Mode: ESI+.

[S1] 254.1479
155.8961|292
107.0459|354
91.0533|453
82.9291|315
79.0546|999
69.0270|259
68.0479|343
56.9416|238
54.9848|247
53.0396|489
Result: Small ions: 79.0546 C6H7+, 53.0396 C4H5+. Candidate ion formulas, none certain: C12H20N3O3+ 0.24. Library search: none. It comes off at 0.5 min.

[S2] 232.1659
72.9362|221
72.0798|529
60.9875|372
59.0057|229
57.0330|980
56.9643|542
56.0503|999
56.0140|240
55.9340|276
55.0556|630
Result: Small ions: 72.0798 C4H10N+, 57.0330 C3H5O+, 56.0503 C3H6N+, 56.0140 C2H2NO+, 55.0556 C4H7+. Formula: undetermined. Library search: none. It comes off at 0.5 min.

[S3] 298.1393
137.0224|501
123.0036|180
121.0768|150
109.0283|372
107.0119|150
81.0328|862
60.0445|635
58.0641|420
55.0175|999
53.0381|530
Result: Small ions: 60.0445 C2H6NO+, 58.0641 C3H8N+, 55.0175 C3H3O+. Candidate ion formulas, none certain: C13H20N3O5+ 0.33. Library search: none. It comes off at 0.6 min.

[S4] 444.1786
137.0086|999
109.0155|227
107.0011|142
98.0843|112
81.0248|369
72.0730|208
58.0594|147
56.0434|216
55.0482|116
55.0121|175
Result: Ion formula probably C22H26N3O7+. A better scan would help confirm this. It comes off at 1.1 min.
Ranked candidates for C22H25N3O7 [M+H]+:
Photobactin, CC1OC(c2cccc(O)c2O)=NC1C(=O)NCCCCNC(=O)c1cccc(O)c1O (0.33)
none of these (0.67)

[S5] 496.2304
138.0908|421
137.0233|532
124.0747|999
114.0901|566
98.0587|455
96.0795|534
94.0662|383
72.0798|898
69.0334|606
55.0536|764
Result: Small ions: 94.0662 C6H8N+, 72.0798 C4H10N+, 55.0536 C4H7+. Candidate ion formulas, none certain: C28H34NO7+ 0.29. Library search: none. It comes off at 1.2 min.

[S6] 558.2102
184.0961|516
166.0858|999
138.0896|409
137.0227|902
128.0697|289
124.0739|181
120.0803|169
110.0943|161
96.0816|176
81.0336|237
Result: Small ions: 96.0816 C6H10N+. Formula: undetermined. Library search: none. It comes off at 1.6 min.

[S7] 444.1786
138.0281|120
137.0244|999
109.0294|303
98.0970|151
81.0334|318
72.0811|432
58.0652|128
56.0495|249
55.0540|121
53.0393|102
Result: Main product ions: 137.0244 C7H5O3+, 109.0294 C6H5O2+, 98.0970 C6H12N+, 81.0334 C5H5O+, 72.0811 C4H10N+, 56.0495 C3H6N+. C22H26N3O7+; most likely C22H25N3O7 as [M+H]+. No structure assigned. It comes off at 1.7 min.
Ranked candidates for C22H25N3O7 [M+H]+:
Photobactin, CC1OC(c2cccc(O)c2O)=NC1C(=O)NCCCCNC(=O)c1cccc(O)c1O (0.53)
none of these (0.47)

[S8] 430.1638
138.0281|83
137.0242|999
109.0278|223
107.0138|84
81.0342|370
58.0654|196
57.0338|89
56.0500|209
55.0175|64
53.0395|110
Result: Small ions: 58.0654 C3H8N+, 57.0338 C3H5O+, 56.0500 C3H6N+, 55.0175 C3H3O+, 53.0395 C4H5+. Formula: undetermined. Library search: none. It comes off at 1.8 min.

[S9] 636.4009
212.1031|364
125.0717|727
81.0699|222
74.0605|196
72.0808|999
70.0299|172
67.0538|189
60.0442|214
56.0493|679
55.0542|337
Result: Small ions: 125.0717 C6H9N2O+, 81.0699 C6H9+, 72.0808 C4H10N+, 56.0493 C3H6N+, 55.0542 C4H7+. Formula: undetermined. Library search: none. It comes off at 2.2 min.

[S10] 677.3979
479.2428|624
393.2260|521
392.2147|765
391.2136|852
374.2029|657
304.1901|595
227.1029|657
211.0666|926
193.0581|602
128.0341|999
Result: Formula: undetermined. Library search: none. It comes off at 2.2 min.

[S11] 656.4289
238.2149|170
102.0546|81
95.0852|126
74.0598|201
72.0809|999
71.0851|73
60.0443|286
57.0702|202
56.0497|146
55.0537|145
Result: Small ions: 74.0598 C3H8NO+, 72.0809 C4H10N+, 60.0443 C2H6NO+, 57.0702 C4H9+, 56.0497 C3H6N+. Formula: undetermined. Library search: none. It comes off at 2.3 min.

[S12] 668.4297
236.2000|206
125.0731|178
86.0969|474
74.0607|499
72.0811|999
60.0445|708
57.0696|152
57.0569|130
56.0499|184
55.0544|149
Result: Small ions: 86.0969 C5H12N+, 74.0607 C3H8NO+, 72.0811 C4H10N+, 60.0445 C2H6NO+, 56.0499 C3H6N+. Formula: undetermined. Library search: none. It comes off at 2.3 min.

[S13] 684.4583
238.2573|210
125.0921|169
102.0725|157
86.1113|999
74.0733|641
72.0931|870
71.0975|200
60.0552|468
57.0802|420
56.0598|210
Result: Ion formula probably C34H62N5O9+. A better scan would help confirm this. It comes off at 2.5 min.

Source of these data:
Organism or sample type: Antarctic bacteria
Mass spectrometer: Agilent QTOF
Study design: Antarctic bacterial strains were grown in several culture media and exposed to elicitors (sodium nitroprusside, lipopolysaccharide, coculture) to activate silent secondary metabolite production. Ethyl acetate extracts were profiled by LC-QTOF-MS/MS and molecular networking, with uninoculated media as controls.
Medium: CGA
Treatment: lipopolysaccharide (LPS)
Project: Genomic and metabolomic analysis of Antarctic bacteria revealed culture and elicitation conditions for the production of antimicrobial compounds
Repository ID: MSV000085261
